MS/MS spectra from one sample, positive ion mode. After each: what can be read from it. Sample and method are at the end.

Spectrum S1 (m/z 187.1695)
(55.0553, 58) "C4H7+"
(67.0552, 309) "C5H7+"
(69.0708, 133) "C5H9+"
(71.0500, 61) "C4H7O+"
(81.0707, 385) "C6H9+"
(83.0863, 100) "C6H11+"
(85.0656, 40)
(90.0557, 45)
(95.0862, 999) "C7H11+"
(97.1019, 36)
(109.0656, 47)
(109.1018, 312) "C8H13+"
(113.0604, 35)
(123.0809, 32)
(123.1172, 42) "C9H15+"
(124.0762, 31)
(151.1121, 32)
(169.1229, 36)
Which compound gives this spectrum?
Likely formula C11H22O2 ([M+H]+, ion C11H23O2+). Confidence 0.81. RT 826 s.

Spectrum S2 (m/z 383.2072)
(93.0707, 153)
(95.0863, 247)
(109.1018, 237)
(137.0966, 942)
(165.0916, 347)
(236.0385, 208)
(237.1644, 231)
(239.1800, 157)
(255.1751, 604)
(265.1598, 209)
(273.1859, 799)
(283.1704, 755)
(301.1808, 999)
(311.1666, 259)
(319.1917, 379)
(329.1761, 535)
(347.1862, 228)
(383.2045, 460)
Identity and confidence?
Neutral losses: 2 H2O to 347.1862, 3 H2O to 329.1761, CH2O2 + H2O to 319.1917. Fragments with one fitting formula: 137.0966 C9H13O+, 109.1018 C8H13+, 95.0863 C7H11+, 93.0707 C7H9+. RT 832 s.

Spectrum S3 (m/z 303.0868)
(81.0708, 39)
(86.0972, 53)
(95.0862, 45)
(105.0341, 999) "C7H5O+"
(107.0861, 40)
(115.0760, 45)
(144.1024, 50)
(159.1175, 46)
(161.1330, 41)
(180.1026, 105)
(203.1439, 75)
(211.0762, 40) "C14H11O2+"
(229.1344, 39)
(239.0709, 107) "C15H11O3+"
(257.0823, 266) "C15H13O4+"
(257.1290, 462)
(285.0767, 607) "C16H13O5+"
(285.1216, 45)
What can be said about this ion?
Likely formula C16H14O6 ([M+H]+, ion C16H15O6+). Confidence 0.72. RT 823 s.

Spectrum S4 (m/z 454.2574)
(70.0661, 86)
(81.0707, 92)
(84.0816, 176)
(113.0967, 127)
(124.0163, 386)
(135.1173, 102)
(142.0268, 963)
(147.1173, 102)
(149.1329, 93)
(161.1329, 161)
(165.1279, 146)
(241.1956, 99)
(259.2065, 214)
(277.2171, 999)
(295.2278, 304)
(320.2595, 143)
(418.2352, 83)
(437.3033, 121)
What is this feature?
Fragments with one fitting formula: 161.1329 C12H17+, 149.1329 C11H17+, 147.1173 C11H15+, 135.1173 C10H15+, 113.0967 C7H13O+, 84.0816 C5H10N+, 81.0707 C6H9+, 70.0661 C4H8N+. RT 829 s.

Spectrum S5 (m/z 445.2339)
(72.0817, 363) "C4H10N+"
(73.0477, 60)
(89.1080, 19)
(91.0583, 72)
(111.0811, 24)
(116.0712, 27)
(137.0601, 246) "C8H9O2+"
(149.0455, 27)
(167.0560, 46) "C5H11O6+"
(179.0710, 90) "C10H11O3+"
(193.1229, 17)
(225.0438, 18)
(249.1609, 33)
(250.1444, 999) "C14H20NO3+"
(251.1480, 27)
(267.1711, 721) "C14H23N2O3+"
(268.1746, 20)
(359.0295, 85)
Best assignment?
Tentatively JBIR-94, COc1cc(CCC(=O)NCCCCNC(=O)CCc2ccc(O)c(OC)c2)ccc1O (C24H32N2O6, [M+H]+). Confidence 0.69. RT 834 s.
Structure candidates for C24H32N2O6 [M+H]+, most likely first: JBIR-94, COc1cc(CCC(=O)NCCCCNC(=O)CCc2ccc(O)c(OC)c2)ccc1O (0.69); none of these (0.31)

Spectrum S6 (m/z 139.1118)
(55.0553, 220) "C4H7+"
(67.0552, 184) "C5H7+"
(69.0709, 306) "C5H9+"
(79.0551, 256) "C6H7+"
(83.0500, 499) "C5H7O+"
(83.0863, 251) "C6H11+"
(84.9605, 168)
(91.0550, 267) "C7H7+"
(93.0706, 999) "C7H9+"
(95.0499, 919) "C6H7O+"
(95.0862, 306) "C7H11+"
(97.0655, 333) "C6H9O+"
(111.0811, 202) "C7H11O+"
(121.0290, 297)
(121.0402, 337)
(121.0654, 518)
(121.1017, 304) "C9H13+"
(139.1122, 596) "C9H15O+ (precursor)"
What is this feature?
Likely formula C9H14O ([M+H]+, ion C9H15O+). Confidence 0.83. RT 826 s.

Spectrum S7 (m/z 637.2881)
(124.0762, 87) "C7H10NO+"
(148.0762, 108) "C9H10NO+"
(156.0772, 72) "C6H10N3O2+"
(164.0711, 211) "C9H10NO2+"
(166.0868, 253) "C9H12NO2+"
(271.1455, 87) "C16H19N2O2+"
(287.1399, 115) "C16H19N2O3+"
(297.1246, 138) "C17H17N2O3+"
(311.1401, 882) "C18H19N2O3+"
(312.1478, 321) "C18H20N2O3+•"
(313.1549, 140) "C15H23NO6+•"
(337.1195, 456) "C19H17N2O4+"
(338.1270, 197) "C19H18N2O4+•"
(339.1351, 259) "C19H19N2O4+"
(436.2250, 999) "C25H30N3O4+"
(458.1747, 76) "C26H24N3O5+"
(462.2043, 99) "C26H28N3O5+"
(476.1833, 87) "C26H26N3O6+"
Annotation?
Likely formula C33H40N4O9 ([M+H]+, ion C33H41N4O9+). Confidence 0.74. RT 838 s.

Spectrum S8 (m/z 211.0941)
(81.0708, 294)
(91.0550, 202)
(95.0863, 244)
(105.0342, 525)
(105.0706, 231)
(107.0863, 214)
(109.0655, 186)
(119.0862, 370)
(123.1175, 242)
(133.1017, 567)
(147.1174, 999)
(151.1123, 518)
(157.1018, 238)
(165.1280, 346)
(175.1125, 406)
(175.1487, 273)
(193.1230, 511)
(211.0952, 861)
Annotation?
The ion is C9H16NaO4+. Another ion of the same compound would help confirm this. RT 833 s.

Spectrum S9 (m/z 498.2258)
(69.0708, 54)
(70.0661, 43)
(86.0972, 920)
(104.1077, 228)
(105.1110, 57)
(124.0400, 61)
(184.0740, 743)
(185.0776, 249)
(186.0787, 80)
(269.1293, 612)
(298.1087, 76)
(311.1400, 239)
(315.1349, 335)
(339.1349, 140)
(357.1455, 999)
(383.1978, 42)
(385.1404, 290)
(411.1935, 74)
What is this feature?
Fragments with one fitting formula: 124.0400 C6H6NO2+, 104.1077 C5H14NO+, 86.0972 C5H12N+, 69.0708 C5H9+. RT 837 s.

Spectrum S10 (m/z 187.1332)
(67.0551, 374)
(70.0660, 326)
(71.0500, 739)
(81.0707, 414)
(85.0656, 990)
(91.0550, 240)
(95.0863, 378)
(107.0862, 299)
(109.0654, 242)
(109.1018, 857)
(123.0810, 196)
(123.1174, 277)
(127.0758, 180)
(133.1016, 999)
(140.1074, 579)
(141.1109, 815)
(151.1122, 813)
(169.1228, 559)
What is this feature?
Neutral losses: H2O to 169.1228, 2 H2O to 151.1122, 3 H2O to 133.1016, CH2O2 + H2O to 123.1174. Fragments with one fitting formula: 127.0758 C7H11O2+, 123.1174 C9H15+, 109.1018 C8H13+, 95.0863 C7H11+, 85.0656 C5H9O+, 81.0707 C6H9+, 71.0500 C4H7O+, 67.0551 C5H7+. RT 832 s.

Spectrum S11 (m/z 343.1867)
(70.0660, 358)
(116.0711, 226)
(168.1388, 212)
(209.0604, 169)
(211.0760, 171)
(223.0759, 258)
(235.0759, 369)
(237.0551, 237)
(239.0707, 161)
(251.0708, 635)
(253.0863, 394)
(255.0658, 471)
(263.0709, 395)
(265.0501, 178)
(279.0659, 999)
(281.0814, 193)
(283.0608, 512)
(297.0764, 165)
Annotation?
Fragments with one fitting formula: 116.0711 C5H10NO2+, 70.0660 C4H8N+. RT 824 s.

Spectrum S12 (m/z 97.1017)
(53.0033, 28)
(53.0397, 37)
(55.0189, 45)
(55.0553, 999) "C4H7+"
(56.0505, 14)
(56.0586, 14)
(56.9657, 23)
(57.0709, 13)
(67.0553, 39)
(69.0344, 355)
(69.0708, 185) "C5H9+"
(78.9980, 24)
(79.0188, 21)
(79.0551, 131)
(86.0072, 18)
(95.0500, 13)
(97.1019, 64) "C7H13+ (precursor)"
Identity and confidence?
The ion is C7H13+. This scan alone may not settle the call. Confidence 0.94. RT 834 s.

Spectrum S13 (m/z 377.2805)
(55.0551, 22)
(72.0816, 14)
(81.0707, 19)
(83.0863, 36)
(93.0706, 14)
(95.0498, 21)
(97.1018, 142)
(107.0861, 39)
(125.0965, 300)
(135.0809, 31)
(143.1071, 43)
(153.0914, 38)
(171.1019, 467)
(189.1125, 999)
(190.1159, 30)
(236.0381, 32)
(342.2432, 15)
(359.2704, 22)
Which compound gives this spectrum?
Fragments with one fitting formula: 125.0965 C8H13O+, 97.1018 C7H13+. RT 835 s.

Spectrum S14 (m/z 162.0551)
(55.0552, 16)
(57.0710, 23)
(84.9605, 37)
(86.0358, 27)
(89.0605, 36)
(91.0550, 44) "C7H7+"
(101.0604, 19)
(101.0967, 15)
(105.0707, 21)
(106.0659, 19)
(116.0505, 35) "C8H6N+"
(118.0658, 544) "C8H8N+"
(120.0451, 17)
(121.0653, 22)
(133.0655, 24)
(134.0605, 129) "C8H8NO+"
(144.0450, 86) "C9H6NO+"
(162.0555, 999) "C9H8NO2+ (precursor)"
Identity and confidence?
Tentatively Indole-3-carboxylic acid, O=C(O)c1c[nH]c2ccccc12 (C9H7NO2, [M+H]+). Confidence 0.56. RT 839 s.
Structure candidates for C9H7NO2 [M+H]+, most likely first: Indole-3-carboxylic acid, O=C(O)c1c[nH]c2ccccc12 (0.56); Indole-2-carboxylic acid, O=C(O)c1cc2ccccc2[nH]1 (0.03); none of these (0.41)

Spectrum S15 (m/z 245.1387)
(95.0863, 899) "C7H11+"
(97.0655, 535) "C6H9O+"
(107.0862, 284) "C8H11+"
(115.0396, 120) "C5H7O3+"
(121.1018, 194) "C9H13+"
(135.1174, 121) "C10H15+"
(143.0861, 176) "C11H11+"
(151.0395, 228)
(163.1123, 414) "C11H15O+"
(167.1073, 241) "C10H15O2+"
(169.0865, 887) "C9H13O3+"
(181.1230, 327) "C11H17O2+"
(185.0968, 999)
(187.0761, 208)
(191.1074, 300) "C12H15O2+"
(209.1179, 327) "C12H17O3+"
(227.1073, 245)
(227.1284, 113) "C12H19O4+"
What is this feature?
The ion is C12H21O5+. Another ion of the same compound would help confirm this. Confidence 0.97. RT 838 s.

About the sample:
Organism or sample type: Mus musculus
Mass spectrometer: Q-Exactive
Study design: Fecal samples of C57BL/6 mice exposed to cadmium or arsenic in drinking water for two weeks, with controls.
Sample metadata: material: feces; time: 2 weeks exposure; medium: drinking water; strain: C57BL/6; method: nanoLC Q-Exactive positive DDA
Study: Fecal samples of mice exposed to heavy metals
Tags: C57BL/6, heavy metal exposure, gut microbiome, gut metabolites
